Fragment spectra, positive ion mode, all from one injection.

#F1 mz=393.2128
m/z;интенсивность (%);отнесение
86.0949;41;C5H12N+
98.0221;8;C4H4NO2+
110.0709;8;C5H8N3+
120.0797;66;C8H10N+
121.0853;6;
130.0622;18;
141.0995;15;
156.1010;42;C8H14NO2+
166.0873;9;
172.0764;6;
175.0863;22;
183.1128;11;
189.1023;8;
200.0719;8;
201.1224;100;C9H17N2O3+
202.1265;15;
217.0986;7;C17H13+
234.1225;13;C12H16N3O2+
Interpretation: Likely formula C19H28N4O5 ([M+H]+, ion C19H29N4O5+). It comes off at 194 s.
Chance of each structure for C19H28N4O5 [M+H]+: Asn-Phe-Leu, CC(C)CC(NC(=O)C(Cc1ccccc1)NC(=O)C(N)CC(N)=O)C(=O)O 30%; Asn-Phe-Ile, CCC(C)C(NC(=O)C(Cc1ccccc1)NC(=O)C(N)CC(N)=O)C(=O)O 9%; something else 61%

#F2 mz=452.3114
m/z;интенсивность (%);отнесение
110.0701;41;C5H8N3+
111.0744;5;
112.0846;4;
140.0673;4;
156.0760;28;C6H10N3O2+
157.0790;3;
159.1167;4;
173.1355;3;
175.0758;2;
253.1986;2;
406.3056;31;C23H40N3O3+ (loss of CH2O2)
407.3039;12;
408.3175;4;C23H42N3O3+ (loss of CO2)
409.3170;3;
432.2402;2;
433.2552;2;
450.2943;3;
452.3108;100;precursor
Interpretation: Likely formula C24H41N3O5 ([M+H]+, ion C24H42N3O5+). A better scan would help confirm this. It comes off at 258 s.
Chance of each structure for C24H41N3O5 [M+H]+: O=C(O)CCCCCCCCCCCCCCCCC(=O)NC(Cc1cnc[nH]1)C(=O)O (in silico) 9%; O=C(CCCCCCCC1OC1CCCCCCCCO)NC(Cc1cnc[nH]1)C(=O)O (in silico) 5%; something else 86%

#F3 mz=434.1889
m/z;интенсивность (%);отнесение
84.0793;5;C5H10N+
127.0867;18;
129.1376;5;C7H17N2+
169.0962;62;C8H13N2O2+
170.1006;5;
183.1114;6;C9H15N2O2+
201.0682;41;
235.0556;9;
240.1693;7;C12H22N3O2+
257.1966;10;
272.1409;11;C12H22N3O2S+
306.1288;11;C12H24N3O2S2+
323.1569;17;
374.1671;8;
392.1806;17;
393.1776;8;
416.1765;14;C17H30N5O3S2+ (loss of H2O)
434.1872;100;precursor
Interpretation: Likely formula C17H31N5O4S2 ([M+H]+, ion C17H32N5O4S2+). It comes off at 25 s.

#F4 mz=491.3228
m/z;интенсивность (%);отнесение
72.0808;7;C4H10N+
86.0952;64;C5H12N+
114.0645;4;C4H8N3O+
120.0798;19;C8H10N+
153.0531;4;C8H9O3+
156.0758;6;C6H10N3O2+
159.0925;4;
166.0853;8;C9H12NO2+
181.0503;5;
185.1635;100;C10H21N2O+
186.1659;5;
193.0852;5;C11H13O3+
213.1574;36;C11H21N2O2+
214.1593;8;
233.1638;4;C14H21N2O+
279.1700;25;
280.1734;8;
447.2648;6;
Interpretation: Tentatively CC(C)CC(N)C(=O)NC(CC(C)C)C(=O)NC(C(=O)NC(Cc1ccccc1)C(=O)O)C(C)C or a related isomer (C26H42N4O5, [M+H]+). It comes off at 237 s.

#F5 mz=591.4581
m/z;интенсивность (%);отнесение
184.8864;5;
252.8773;6;
293.2089;20;C18H29O3+
321.2369;12;C18H34NaO3+
322.2471;5;
589.4250;6;
591.4586;100;precursor
Interpretation: Tentative composition C34H64NaO6+. It comes off at 491 s.

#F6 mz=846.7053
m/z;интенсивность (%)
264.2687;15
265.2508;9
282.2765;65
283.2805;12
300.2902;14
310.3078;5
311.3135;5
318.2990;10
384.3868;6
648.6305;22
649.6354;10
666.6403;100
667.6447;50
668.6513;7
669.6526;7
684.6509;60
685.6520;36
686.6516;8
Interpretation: Ion formula C48H96NO10+; adduct and structure open. It comes off at 479 s.

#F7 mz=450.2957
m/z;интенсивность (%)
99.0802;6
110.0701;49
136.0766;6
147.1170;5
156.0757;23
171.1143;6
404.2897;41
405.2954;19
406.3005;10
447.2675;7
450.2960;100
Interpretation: Neutral losses: CH2O2 to 404.2897. Ranked ion formulas (unconfirmed): C24H40N3O5+ 0.76. The first would be C24H39N3O5 as [M+H]+. Assuming C24H40N3O5+: fragment formulas: 406.3005 C23H40N3O3+, 404.2897 C23H38N3O3+, 156.0757 C6H10N3O2+, 110.0701 C5H8N3+, 99.0802 C6H11O+. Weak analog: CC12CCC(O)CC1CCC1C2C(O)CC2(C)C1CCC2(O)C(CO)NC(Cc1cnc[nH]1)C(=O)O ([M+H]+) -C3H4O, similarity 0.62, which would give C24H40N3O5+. It comes off at 251 s.

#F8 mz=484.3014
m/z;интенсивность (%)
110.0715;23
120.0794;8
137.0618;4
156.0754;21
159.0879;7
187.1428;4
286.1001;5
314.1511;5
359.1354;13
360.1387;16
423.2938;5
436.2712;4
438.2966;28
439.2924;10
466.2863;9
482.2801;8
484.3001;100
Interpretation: Tentative composition C24H42N3O7+. A better scan would help confirm this. It comes off at 225 s.

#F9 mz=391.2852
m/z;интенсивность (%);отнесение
95.0836;15;
105.0693;18;C8H9+
107.0858;20;
119.0845;19;C9H11+
121.1000;16;C9H13+
133.0997;27;C10H13+
135.1158;23;C10H15+
145.0993;21;C11H13+
147.1161;33;C11H15+
149.1310;15;C11H17+
159.1149;54;C12H15+
161.1317;40;C12H17+
173.1317;29;C13H17+
199.1480;24;
213.1628;22;C16H21+
255.2102;16;C19H27+
355.2644;100;
356.2656;29;
Interpretation: Likely formula C24H38O4 ([M+H]+, ion C24H39O4+). It comes off at 287 s.
Chance of each structure: CC(CCC(=O)O)C1CCC2C3CC(=O)C4CC(O)CCC4(C)C3CCC12C as [M+H]+ 16%; 3beta,7beta-Dihydroxychol-5-en-24-oic Acid, CC(CCC(=O)O)C1CCC2C3C(O)C=C4CC(O)CCC4(C)C3CCC12C as [M+H]+ 6%; Muricholic acid, CC(CCC(=O)O)C1CCC2C3C(O)C(O)C4CC(O)CCC4(C)C3CCC12C as [M+H-H2O]+ 4%; 12alpha-hydroxy-3-oxo-5beta-cholan-24-oate, CC(CCC(=O)O)C1CCC2C3CCC4CC(=O)CCC4(C)C3CC(O)C12C as [M+H]+ 4%; something else 70%

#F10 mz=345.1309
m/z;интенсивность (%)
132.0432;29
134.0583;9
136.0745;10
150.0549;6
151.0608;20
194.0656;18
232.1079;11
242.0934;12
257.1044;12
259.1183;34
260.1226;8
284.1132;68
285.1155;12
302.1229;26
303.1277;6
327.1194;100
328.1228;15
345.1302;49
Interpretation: Neutral losses: H2O to 327.1194, HNCO to 302.1229. It comes off at 61 s.

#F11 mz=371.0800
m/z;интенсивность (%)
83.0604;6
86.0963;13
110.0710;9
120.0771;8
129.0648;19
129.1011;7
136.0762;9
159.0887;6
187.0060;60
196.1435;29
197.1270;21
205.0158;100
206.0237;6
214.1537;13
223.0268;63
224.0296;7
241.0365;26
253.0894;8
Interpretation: Small ions: 86.0963 C5H12N+, 83.0604 C4H7N2+. It comes off at 169 s.

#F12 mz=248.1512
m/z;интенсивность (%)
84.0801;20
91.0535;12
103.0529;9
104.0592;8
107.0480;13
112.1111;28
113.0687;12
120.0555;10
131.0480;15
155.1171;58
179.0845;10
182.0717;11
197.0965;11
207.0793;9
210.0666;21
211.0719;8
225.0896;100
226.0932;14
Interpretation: Small ions: 155.1171 C8H15N2O+, 112.1111 C7H14N+, 84.0801 C5H10N+. Commonly read as 84.0801 (lysine or pipecolate immonium), though other structures fit. It comes off at 170 s.

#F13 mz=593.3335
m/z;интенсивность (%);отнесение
343.1649;53;
344.1723;100;C22H22N3O+
345.1754;21;
346.1781;3;
468.2492;20;C31H34NO3+
469.2552;16;C28H37O6+
470.2596;5;
593.3329;34;precursor
Interpretation: Likely formula C33H44N4O6 ([M+H]+, ion C33H45N4O6+). It comes off at 246 s.
Chance of each structure for C33H44N4O6 [M+H]+: CCC1=C(C)C(Cc2[nH]c(C=C3N=C(CC4NC(=O)C(C)C4CC)C(C)=C3CCC(=O)O)c(CCC(=O)O)c2C)NC1=O (in silico) 16%; something else 84%

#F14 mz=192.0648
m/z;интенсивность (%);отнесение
107.0484;11;C7H7O+ (loss of C3H3NO2)
118.0635;12;C8H8N+ (loss of C2H2O3)
122.0580;4;
128.0485;98;C9H6N+ (loss of CH2O2 + H2O)
129.0525;6;
132.0443;9;C8H6NO+ from *C1C(O)=Nc2ccccc21
135.0423;20;C8H7O2+ (loss of C2H3NO)
146.0585;100;C9H8NO+ (loss of CH2O2)
147.0638;4;
Interpretation: [M+H]+ of C10H9NO3, probably (2-oxo-2,3-dihydro-1H-indol-3-yl)acetic acid, O=C(O)CC1C(O)=Nc2ccccc21. It comes off at 144 s.
Chance of each structure for C10H9NO3 [M+H]+: (2-oxo-2,3-dihydro-1H-indol-3-yl)acetic acid, O=C(O)CC1C(O)=Nc2ccccc21 87%; something else 13%

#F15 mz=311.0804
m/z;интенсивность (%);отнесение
92.0486;15;C6H6N+ from *c1ccc(N)cc1
108.0431;32;C6H6NO+
127.0490;3;
141.0524;4;
154.0599;11;C6H8N3O2+ from *Nc1cc(OC)nc(OC)n1
155.0679;7;
156.0102;39;C6H6NO2S+ from *S(=O)(=O)c1ccc(N)cc1
156.0756;100;C6H10N3O2+ from *Nc1cc(OC)nc(OC)n1
157.0782;5;
173.0572;8;
218.0217;9;C6H8N3O4S+ from *S(=O)(=O)Nc1cc(OC)nc(OC)n1
230.0787;5;
245.1025;14;C12H13N4O2+ (loss of H2O2S)
311.0798;20;precursor
Interpretation: [M+H]+ of C12H14N4O4S, probably Sulfadimethoxine, COc1cc(NS(=O)(=O)c2ccc(N)cc2)nc(OC)n1. It comes off at 229 s.
Chance of each structure for C12H14N4O4S [M+H]+: Sulfadimethoxine, COc1cc(NS(=O)(=O)c2ccc(N)cc2)nc(OC)n1 79%; sulphamoprine, COc1cc(OC)nc(NS(=O)(=O)c2ccc(N)cc2)n1 9%; Sulfadoxine, COc1ncnc(NS(=O)(=O)c2ccc(N)cc2)c1OC 5%; something else 7%

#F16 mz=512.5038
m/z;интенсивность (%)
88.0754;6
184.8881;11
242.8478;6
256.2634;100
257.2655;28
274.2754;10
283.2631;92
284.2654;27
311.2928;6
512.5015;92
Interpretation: Tentative composition C32H66NO3+. A better scan would help confirm this. It comes off at 533 s.

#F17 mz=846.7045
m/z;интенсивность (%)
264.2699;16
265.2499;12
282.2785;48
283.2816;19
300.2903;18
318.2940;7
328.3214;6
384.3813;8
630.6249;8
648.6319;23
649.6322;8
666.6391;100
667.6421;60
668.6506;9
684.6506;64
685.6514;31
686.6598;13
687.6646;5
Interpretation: Ion formula C48H96NO10+; adduct and structure open. It comes off at 464 s.

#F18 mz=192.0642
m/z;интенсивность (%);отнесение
107.0478;24;C7H7O+ (loss of C3H3NO2)
118.0633;6;C8H8N+ (loss of C2H2O3)
128.0477;100;C9H6N+ (loss of CH2O2 + H2O)
129.0512;7;
132.0428;22;C8H6NO+ from *C1C(O)=Nc2ccccc21
133.0636;5;C9H9O+ (loss of CHNO2)
135.0435;14;C8H7O2+ (loss of C2H3NO)
146.0578;60;
Interpretation: [M+H]+ of C10H9NO3, probably (2-oxo-2,3-dihydro-1H-indol-3-yl)acetic acid, O=C(O)CC1C(O)=Nc2ccccc21. It comes off at 147 s.
Chance of each structure for C10H9NO3 [M+H]+: (2-oxo-2,3-dihydro-1H-indol-3-yl)acetic acid, O=C(O)CC1C(O)=Nc2ccccc21 86%; something else 14%

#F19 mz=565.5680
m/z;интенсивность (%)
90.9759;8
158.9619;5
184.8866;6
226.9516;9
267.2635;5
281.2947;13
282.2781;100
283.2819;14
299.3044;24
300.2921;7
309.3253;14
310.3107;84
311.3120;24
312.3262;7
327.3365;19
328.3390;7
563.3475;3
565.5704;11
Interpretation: Tentative composition C36H73N2O2+. The call may need more than this one scan. It comes off at 571 s.

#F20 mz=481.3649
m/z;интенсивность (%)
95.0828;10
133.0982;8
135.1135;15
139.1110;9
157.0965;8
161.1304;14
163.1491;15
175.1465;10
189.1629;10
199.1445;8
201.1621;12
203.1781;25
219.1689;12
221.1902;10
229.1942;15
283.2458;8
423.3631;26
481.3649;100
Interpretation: Small ions: 161.1304 C12H17+, 139.1110 C9H15O+. It comes off at 437 s.

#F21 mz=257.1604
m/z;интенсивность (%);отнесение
70.0645;18;C4H8N+
72.0804;5;C4H10N+
100.0745;11;C5H10NO+
114.0537;19;C5H8NO2+
116.0694;38;C5H10NO2+
142.0393;6;
151.1219;9;C9H15N2+
189.0543;11;
197.1293;12;
198.1116;100;C10H16NO3+ (loss of CH5N3)
199.1122;7;
205.0525;9;
217.0462;6;
229.0485;38;
244.0655;8;
257.1572;11;precursor
Interpretation: Likely formula C11H20N4O3 ([M+H]+, ion C11H21N4O3+). It comes off at 45 s.
Chance of each structure for C11H20N4O3 [M+H]+: NC(N)=NCCCCC(=O)N1CCCC1C(=O)O (in silico) 17%; something else 83%

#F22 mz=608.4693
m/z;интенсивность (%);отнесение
104.1061;31;C5H14NO+
109.0980;4;
184.0726;100;C5H15NO4P+
184.8877;4;
185.0733;7;
425.3975;7;
590.4589;4;
591.4528;4;
608.4643;22;precursor
Interpretation: Probably LPC 24:0, C32H66NO7P, as [M+H]+. It comes off at 517 s.

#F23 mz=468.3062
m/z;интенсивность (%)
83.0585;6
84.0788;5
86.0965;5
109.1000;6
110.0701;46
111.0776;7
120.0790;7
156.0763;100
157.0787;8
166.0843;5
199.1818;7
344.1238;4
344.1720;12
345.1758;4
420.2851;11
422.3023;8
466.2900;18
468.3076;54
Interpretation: Small ions: 120.0790 C8H10N+, 110.0701 C5H8N3+, 109.1000 C8H13+, 86.0965 C5H12N+. Commonly read as 110.0701 (histidine immonium), though other structures fit. It comes off at 232 s.

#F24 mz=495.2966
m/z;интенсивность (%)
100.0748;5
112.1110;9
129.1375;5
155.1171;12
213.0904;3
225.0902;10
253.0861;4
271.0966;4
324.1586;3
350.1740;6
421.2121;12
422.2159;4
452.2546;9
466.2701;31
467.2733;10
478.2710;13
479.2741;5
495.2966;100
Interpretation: Small ions: 155.1171 C8H15N2O+, 129.1375 C7H17N2+, 112.1110 C7H14N+. It comes off at 168 s.

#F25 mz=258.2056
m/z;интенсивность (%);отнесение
84.0790;3;
95.0820;5;
109.0658;3;
119.0876;4;
145.1013;3;
189.0528;6;
202.0240;4;
205.0479;8;
217.0473;3;
222.1857;51;
227.0695;7;
229.0466;17;
231.0642;3;
240.1944;100;C14H26NO2+ (loss of H2O)
241.1982;17;
242.1989;3;
244.0742;4;
258.2054;51;precursor
Interpretation: Likely formula C14H27NO3 ([M+H]+, ion C14H28NO3+). A better scan would help confirm this. It comes off at 180 s.

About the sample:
Organism: Mus musculus
Mass spectrometer: maXis
Sample metadata: material: feces; extract: 50% methanol; health: healthy; sex: male; time: day 10; method: C18 reverse phase, positive ESI, Bruker maXis Impact; treatment: Salmonella infection
Title: SEED - Mouse Fecal Samples
